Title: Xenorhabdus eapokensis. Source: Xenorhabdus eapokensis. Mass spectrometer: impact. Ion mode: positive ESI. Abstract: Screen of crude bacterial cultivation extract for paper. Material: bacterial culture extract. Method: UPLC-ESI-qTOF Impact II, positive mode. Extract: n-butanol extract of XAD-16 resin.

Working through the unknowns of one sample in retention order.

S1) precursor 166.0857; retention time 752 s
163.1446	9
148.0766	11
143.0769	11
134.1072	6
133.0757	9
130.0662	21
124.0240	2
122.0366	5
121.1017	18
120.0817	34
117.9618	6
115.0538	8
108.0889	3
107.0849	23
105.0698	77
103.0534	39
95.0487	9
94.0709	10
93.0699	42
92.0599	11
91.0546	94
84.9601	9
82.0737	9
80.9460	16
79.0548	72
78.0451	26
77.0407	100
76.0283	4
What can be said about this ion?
Likely formula C9H11NO2 ([M+H]+, ion C9H12NO2+). Confidence 0.93.
Possible structures for C9H11NO2 [M+H]+ (probability): Phenylalanine, NC(Cc1ccccc1)C(=O)O: 6%; O=C1CC2C(C=CC23CC3)N1O: 4%; N-hydroxy-3,4-dimethylbenzamide, Cc1ccc(C(=O)NO)cc1C: 4%; none of these: 86%
Peaks: m/z 79.0548 C6H7+ (loss of C3H5NO2); m/z 91.0546 C7H7+ (loss of C2H5NO2); m/z 93.0699 C7H9+ (loss of C2H3NO2); m/z 95.0487 C6H7O+ (loss of C3H5NO); m/z 103.0534 C8H7+ (loss of CH5NO2); m/z 105.0698 C8H9+ (loss of CH3NO2); m/z 107.0849 C8H11+ (loss of CHNO2); m/z 120.0817 C8H10N+ (loss of CH2O2); m/z 130.0662 C9H8N+ (loss of 2 H2O); m/z 148.0766 C9H10NO+ (loss of H2O)

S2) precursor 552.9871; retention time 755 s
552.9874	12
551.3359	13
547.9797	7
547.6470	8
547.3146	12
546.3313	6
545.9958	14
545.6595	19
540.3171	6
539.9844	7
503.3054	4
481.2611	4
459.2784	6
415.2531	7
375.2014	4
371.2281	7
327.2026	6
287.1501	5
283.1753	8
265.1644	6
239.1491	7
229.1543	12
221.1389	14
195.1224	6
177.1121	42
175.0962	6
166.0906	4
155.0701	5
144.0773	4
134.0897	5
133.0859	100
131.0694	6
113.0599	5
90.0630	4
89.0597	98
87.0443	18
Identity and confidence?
Small ions: 89.0597 C4H9O2+, 87.0443 C4H7O2+. No confident formula. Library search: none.

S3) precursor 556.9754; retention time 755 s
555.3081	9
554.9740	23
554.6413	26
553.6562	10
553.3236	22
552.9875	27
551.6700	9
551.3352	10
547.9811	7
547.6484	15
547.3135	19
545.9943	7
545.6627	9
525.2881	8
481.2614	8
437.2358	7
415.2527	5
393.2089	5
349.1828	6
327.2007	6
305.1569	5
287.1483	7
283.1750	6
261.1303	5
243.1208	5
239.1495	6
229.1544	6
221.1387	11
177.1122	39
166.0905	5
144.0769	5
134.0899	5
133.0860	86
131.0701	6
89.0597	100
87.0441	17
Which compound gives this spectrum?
Small ions: 89.0597 C4H9O2+, 87.0441 C4H7O2+. No confident formula. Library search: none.

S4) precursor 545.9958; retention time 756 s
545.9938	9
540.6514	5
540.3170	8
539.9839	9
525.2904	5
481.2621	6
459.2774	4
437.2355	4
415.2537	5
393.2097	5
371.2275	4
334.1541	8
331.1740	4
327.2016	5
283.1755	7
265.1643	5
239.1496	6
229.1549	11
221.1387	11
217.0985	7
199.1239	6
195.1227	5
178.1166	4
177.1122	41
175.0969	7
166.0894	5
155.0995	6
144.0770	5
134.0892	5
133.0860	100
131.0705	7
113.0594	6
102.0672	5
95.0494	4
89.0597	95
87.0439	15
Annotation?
Small ions: 89.0597 C4H9O2+, 87.0439 C4H7O2+. No confident formula. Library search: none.

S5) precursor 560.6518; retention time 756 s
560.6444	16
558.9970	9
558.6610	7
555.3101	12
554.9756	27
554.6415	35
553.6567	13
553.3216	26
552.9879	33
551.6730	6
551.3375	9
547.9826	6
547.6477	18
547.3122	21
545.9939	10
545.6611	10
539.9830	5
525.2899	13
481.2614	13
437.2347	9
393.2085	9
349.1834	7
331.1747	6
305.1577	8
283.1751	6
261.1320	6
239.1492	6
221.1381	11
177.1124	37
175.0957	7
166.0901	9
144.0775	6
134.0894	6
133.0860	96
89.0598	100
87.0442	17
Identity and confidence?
Small ions: 89.0598 C4H9O2+, 87.0442 C4H7O2+. No confident formula. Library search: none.

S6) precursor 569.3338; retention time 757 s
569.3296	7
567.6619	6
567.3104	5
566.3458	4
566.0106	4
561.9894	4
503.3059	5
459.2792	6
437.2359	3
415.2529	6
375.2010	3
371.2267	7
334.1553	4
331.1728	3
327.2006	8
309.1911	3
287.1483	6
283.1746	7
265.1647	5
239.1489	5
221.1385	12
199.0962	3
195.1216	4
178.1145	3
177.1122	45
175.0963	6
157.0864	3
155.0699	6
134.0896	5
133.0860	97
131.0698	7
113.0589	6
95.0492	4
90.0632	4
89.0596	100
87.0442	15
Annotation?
Small ions: 89.0596 C4H9O2+, 87.0442 C4H7O2+. No confident formula. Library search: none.

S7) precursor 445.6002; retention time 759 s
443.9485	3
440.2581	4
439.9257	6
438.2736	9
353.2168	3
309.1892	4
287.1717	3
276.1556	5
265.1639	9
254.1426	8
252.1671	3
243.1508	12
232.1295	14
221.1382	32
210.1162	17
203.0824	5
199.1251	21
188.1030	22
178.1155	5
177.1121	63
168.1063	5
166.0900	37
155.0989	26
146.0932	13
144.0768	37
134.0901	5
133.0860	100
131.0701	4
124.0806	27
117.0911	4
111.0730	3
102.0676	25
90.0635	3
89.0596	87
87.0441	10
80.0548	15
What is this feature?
Small ions: 89.0596 C4H9O2+, 87.0441 C4H7O2+. No confident formula. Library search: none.

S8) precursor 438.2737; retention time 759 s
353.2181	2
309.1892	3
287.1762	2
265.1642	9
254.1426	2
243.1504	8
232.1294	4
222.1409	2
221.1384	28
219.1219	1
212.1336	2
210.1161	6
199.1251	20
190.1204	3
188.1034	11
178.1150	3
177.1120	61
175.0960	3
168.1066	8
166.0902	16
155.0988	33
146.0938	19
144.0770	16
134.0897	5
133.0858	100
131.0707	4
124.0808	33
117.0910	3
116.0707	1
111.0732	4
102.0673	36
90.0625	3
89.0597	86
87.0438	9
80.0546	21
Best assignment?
Small ions: 89.0597 C4H9O2+, 87.0438 C4H7O2+. No confident formula. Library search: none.

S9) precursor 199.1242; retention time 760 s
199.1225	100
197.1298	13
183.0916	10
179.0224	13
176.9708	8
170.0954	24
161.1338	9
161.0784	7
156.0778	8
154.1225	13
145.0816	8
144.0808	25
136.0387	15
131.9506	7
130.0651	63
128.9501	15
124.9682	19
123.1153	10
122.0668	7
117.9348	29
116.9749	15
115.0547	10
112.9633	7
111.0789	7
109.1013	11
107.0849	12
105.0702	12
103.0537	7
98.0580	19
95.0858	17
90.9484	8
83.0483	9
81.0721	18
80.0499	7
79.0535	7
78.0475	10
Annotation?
Small ions: 130.0651 C9H8N+, 115.0547 C9H7+, 109.1013 C8H13+, 105.0702 C8H9+, 95.0858 C7H11+, 80.0499 C5H6N+. No confident formula. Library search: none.

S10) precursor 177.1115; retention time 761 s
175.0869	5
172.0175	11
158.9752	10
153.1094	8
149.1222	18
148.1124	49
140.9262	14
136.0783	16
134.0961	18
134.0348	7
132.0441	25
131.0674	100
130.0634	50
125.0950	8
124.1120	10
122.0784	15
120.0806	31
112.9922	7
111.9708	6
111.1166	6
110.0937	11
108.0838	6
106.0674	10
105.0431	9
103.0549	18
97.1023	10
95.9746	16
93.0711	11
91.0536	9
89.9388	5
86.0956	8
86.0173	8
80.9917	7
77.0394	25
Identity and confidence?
Small ions: 111.1166 C8H15+, 97.1023 C7H13+, 86.0956 C5H12N+. No confident formula. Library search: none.

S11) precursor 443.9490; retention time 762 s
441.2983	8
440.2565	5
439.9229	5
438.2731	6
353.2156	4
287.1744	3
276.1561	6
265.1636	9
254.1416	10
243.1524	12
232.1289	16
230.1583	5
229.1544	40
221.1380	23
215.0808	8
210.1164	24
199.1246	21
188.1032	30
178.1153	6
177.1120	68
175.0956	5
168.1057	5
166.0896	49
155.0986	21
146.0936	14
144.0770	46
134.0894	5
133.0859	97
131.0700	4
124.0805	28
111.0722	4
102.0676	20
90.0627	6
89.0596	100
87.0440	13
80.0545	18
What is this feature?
Small ions: 89.0596 C4H9O2+, 87.0440 C4H7O2+. No confident formula. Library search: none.

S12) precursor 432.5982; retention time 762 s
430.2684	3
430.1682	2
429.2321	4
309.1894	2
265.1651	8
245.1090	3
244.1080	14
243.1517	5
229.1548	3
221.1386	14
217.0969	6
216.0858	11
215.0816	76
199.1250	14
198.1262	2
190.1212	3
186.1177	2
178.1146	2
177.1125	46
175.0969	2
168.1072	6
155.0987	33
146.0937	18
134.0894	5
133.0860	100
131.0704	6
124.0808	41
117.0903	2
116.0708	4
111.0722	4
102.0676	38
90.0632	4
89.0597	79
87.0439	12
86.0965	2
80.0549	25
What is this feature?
Small ions: 89.0597 C4H9O2+, 87.0439 C4H7O2+. No confident formula. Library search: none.

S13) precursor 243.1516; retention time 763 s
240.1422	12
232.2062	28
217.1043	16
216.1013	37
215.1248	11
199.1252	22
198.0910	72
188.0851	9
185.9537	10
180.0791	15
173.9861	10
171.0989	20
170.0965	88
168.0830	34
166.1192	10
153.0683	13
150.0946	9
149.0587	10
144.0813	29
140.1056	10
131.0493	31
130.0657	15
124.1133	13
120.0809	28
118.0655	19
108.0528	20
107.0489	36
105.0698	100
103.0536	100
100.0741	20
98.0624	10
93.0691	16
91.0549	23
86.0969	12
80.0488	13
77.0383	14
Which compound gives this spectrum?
Small ions: 170.0965 C12H12N+, 130.0657 C9H8N+, 124.1133 C8H14N+, 120.0809 C8H10N+, 118.0655 C8H8N+, 91.0549 C7H7+, 86.0969 C5H12N+. No confident formula. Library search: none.

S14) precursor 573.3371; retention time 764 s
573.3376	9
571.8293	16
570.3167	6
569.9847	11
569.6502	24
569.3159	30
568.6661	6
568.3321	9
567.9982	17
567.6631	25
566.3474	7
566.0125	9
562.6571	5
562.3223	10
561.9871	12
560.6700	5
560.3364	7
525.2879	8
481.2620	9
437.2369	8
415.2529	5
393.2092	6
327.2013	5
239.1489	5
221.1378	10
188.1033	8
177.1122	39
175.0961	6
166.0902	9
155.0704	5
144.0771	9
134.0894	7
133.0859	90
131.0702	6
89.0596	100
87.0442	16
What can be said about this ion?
Small ions: 89.0596 C4H9O2+, 87.0442 C4H7O2+. No confident formula. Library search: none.

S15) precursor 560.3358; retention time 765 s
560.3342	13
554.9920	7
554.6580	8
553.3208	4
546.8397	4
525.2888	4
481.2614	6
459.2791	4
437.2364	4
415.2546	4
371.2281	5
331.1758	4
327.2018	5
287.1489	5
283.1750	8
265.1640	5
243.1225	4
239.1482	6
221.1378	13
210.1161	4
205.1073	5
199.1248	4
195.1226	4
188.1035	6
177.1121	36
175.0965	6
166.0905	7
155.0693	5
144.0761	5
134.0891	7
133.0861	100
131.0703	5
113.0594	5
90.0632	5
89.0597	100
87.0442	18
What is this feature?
Small ions: 89.0597 C4H9O2+, 87.0442 C4H7O2+. Ranked ion formulas (unconfirmed): C28H51NO8P+ 0.08. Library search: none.

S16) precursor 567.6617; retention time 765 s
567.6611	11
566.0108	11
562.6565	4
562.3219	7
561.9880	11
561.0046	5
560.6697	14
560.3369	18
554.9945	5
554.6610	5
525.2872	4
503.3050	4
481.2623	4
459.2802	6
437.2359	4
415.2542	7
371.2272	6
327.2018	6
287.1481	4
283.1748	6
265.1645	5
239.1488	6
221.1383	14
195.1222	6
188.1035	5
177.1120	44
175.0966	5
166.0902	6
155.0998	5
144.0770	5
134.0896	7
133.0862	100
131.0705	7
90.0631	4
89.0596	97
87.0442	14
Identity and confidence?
Small ions: 89.0596 C4H9O2+, 87.0442 C4H7O2+. No confident formula. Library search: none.
